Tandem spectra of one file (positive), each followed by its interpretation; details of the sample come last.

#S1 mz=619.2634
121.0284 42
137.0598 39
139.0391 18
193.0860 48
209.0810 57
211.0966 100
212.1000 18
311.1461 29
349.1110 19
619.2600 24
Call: Tentative composition C28H43O15+. Observed at 2.1 min.
Peak formulas, by exact mass: 619.2600 C28H43O15+ precursor | 349.1110 C14H21O10+ | 211.0966 C11H15O4+ | 209.0810 C11H13O4+ | 193.0860 C11H13O3+ | 139.0391 C7H7O3+ | 137.0598 C8H9O2+ | 121.0284 C7H5O2+

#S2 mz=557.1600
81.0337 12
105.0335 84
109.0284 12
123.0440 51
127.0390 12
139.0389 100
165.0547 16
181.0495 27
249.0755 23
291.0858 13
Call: Tentative formulas, best first: C35H25O7+ 0.29; C23H29N2O14+ 0.14. Observed at 2.3 min.

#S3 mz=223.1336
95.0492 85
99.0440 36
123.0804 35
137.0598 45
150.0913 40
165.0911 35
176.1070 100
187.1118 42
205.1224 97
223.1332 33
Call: Ion formula C13H19O3+; adduct and structure open. Observed at 2.5 min.
Peak formulas, by exact mass: 223.1332 C13H19O3+ precursor | 205.1224 C13H17O2+ | 187.1118 C13H15O+ | 165.0911 C10H13O2+ | 137.0598 C8H9O2+ | 99.0440 C5H7O2+ | 95.0492 C6H7O+

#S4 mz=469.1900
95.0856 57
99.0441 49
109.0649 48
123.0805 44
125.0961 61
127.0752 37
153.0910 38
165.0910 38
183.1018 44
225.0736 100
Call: Tentative composition C22H30NO10+. What was isolated is the M+1 isotope of that ion. Observed at 2.7 min.

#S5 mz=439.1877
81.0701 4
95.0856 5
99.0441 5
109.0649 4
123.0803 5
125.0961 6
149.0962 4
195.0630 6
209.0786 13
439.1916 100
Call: Fragments with one fitting formula: 95.0856 C7H11+, 81.0701 C6H9+. Observed at 2.8 min.

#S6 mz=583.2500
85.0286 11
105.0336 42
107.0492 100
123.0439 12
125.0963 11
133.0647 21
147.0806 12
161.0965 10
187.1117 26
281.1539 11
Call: Fragments with one fitting formula: 85.0286 C4H5O2+. Tentative formulas, best first: C32H39O10+ 0.09. Observed at 2.9 min.

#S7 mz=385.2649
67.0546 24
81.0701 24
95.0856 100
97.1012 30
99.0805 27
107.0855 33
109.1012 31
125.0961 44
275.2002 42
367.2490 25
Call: Fragments with one fitting formula: 109.1012 C8H13+, 107.0855 C8H11+, 97.1012 C7H13+, 95.0856 C7H11+, 81.0701 C6H9+, 67.0546 C5H7+. Observed at 3.0 min.

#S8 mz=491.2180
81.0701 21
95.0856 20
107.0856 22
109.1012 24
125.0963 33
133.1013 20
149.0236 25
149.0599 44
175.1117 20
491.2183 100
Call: Fragments with one fitting formula: 133.1013 C10H13+, 109.1012 C8H13+, 107.0856 C8H11+, 95.0856 C7H11+, 81.0701 C6H9+. Tentative formulas, best first: C28H31N2O6+ 0.12. Observed at 3.3 min.

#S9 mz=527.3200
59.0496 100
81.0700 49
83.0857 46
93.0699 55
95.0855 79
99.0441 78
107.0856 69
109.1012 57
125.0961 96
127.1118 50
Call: Tentative composition C28H47O9+. Observed at 3.7 min.
Peak formulas, by exact mass: 127.1118 C8H15O+ | 109.1012 C8H13+ | 107.0856 C8H11+ | 99.0441 C5H7O2+ | 95.0855 C7H11+ | 93.0699 C7H9+ | 83.0857 C6H11+ | 81.0700 C6H9+ | 59.0496 C3H7O+

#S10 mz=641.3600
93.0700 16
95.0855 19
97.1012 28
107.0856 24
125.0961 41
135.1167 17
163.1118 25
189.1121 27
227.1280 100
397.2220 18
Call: Fragments with one fitting formula: 135.1167 C10H15+, 107.0856 C8H11+, 97.1012 C7H13+, 95.0855 C7H11+, 93.0700 C7H9+. Observed at 3.9 min.

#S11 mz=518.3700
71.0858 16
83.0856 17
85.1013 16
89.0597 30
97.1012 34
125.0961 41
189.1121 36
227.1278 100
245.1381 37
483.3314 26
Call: Tentative composition C27H52NO8+. Observed at 4.3 min.
Peak formulas, by exact mass: 483.3314 C27H47O7+ | 245.1381 C12H21O5+ | 227.1278 C12H19O4+ | 189.1121 C9H17O4+ | 97.1012 C7H13+ | 85.1013 C6H13+ | 83.0856 C6H11+ | 71.0858 C5H11+

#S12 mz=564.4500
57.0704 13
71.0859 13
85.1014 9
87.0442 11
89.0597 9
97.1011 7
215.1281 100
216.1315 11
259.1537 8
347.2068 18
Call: Likely formula C30H58O8 ([M+NH4]+, ion C30H62NO8+). Observed at 5.1 min.
Peak formulas, by exact mass: 259.1537 C13H23O5+ | 215.1281 C11H19O4+ | 97.1011 C7H13+ | 87.0442 C4H7O2+ | 85.1014 C6H13+ | 71.0859 C5H11+ | 57.0704 C4H9+

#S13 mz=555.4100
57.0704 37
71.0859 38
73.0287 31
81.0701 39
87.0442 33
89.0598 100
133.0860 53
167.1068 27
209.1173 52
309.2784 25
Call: Tentative composition C28H59O10+. Observed at 5.2 min.
Candidates for C28H58O10 [M+H]+, with the chance of each: CCCCCCCCCCOCCOCCOCCOCCOCCOCCOCCOCCOCCO 0.48 | none of these 0.52
Peak formulas, by exact mass: 209.1173 C12H17O3+ | 167.1068 C10H15O2+ | 133.0860 C6H13O3+ | 89.0598 C4H9O2+ | 87.0442 C4H7O2+ | 81.0701 C6H9+ | 73.0287 C3H5O2+ | 71.0859 C5H11+ | 57.0704 C4H9+

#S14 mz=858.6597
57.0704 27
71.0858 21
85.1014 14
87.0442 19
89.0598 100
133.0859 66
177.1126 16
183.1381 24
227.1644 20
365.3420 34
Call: Fragments with one fitting formula: 89.0598 C4H9O2+, 87.0442 C4H7O2+, 85.1014 C6H13+, 71.0858 C5H11+, 57.0704 C4H9+. Observed at 5.4 min.

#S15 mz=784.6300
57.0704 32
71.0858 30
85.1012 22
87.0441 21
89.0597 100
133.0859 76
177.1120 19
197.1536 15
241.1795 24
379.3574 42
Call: Fragments with one fitting formula: 89.0597 C4H9O2+, 87.0441 C4H7O2+, 85.1012 C6H13+, 71.0858 C5H11+, 57.0704 C4H9+. Observed at 5.5 min.

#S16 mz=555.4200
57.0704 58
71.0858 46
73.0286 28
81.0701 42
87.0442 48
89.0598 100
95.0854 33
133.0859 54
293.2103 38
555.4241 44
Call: Fragments with one fitting formula: 95.0854 C7H11+, 89.0598 C4H9O2+, 87.0442 C4H7O2+, 81.0701 C6H9+, 73.0286 C3H5O2+, 71.0858 C5H11+, 57.0704 C4H9+. Observed at 5.6 min.

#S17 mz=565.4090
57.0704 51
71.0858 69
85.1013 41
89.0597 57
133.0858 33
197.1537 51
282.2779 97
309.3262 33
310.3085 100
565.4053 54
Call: Fragments with one fitting formula: 89.0597 C4H9O2+, 85.1013 C6H13+, 71.0858 C5H11+, 57.0704 C4H9+. Observed at 5.7 min.

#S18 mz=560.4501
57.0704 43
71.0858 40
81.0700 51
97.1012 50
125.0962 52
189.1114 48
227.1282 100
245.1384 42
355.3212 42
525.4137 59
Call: Tentative composition C31H62NO7+. Another ion of the same compound would help confirm this. Observed at 5.7 min.
Peak formulas, by exact mass: 525.4137 C31H57O6+ | 355.3212 C22H43O3+ | 245.1384 C12H21O5+ | 227.1282 C12H19O4+ | 189.1114 C9H17O4+ | 97.1012 C7H13+ | 81.0700 C6H9+ | 71.0858 C5H11+ | 57.0704 C4H9+

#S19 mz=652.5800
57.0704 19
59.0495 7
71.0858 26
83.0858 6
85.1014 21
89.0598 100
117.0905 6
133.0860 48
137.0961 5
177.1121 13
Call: Fragments with one fitting formula: 89.0598 C4H9O2+, 85.1014 C6H13+, 83.0858 C6H11+, 71.0858 C5H11+, 59.0495 C3H7O+, 57.0704 C4H9+. Observed at 6.6 min.

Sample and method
Source: Homo sapiens
MS platform: Q Exactive
This injection: time: day 8; extract: ethanol-water (9:1); material: arm skin swab; method: C18 reverse phase, positive ESI, Q Exactive
